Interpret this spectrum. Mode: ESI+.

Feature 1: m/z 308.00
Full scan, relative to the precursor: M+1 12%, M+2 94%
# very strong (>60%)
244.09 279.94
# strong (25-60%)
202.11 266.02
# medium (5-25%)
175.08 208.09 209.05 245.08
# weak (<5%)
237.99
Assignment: Likely inorganic or metal-containing ion. This scan alone may not settle the call. Confidence 0.78. RT 5.0 min. CE 35.

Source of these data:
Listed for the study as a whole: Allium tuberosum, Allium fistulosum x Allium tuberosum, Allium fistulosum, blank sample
Mass spectrometer: LTQ-FT (Thermo Fisher Scientific)
This injection: cultivar: Nakamidori; tissue: leaf; organism: Allium fistulosum x Allium tuberosum
Title: Comaparaive metabolite analysis of three Allium species
Repository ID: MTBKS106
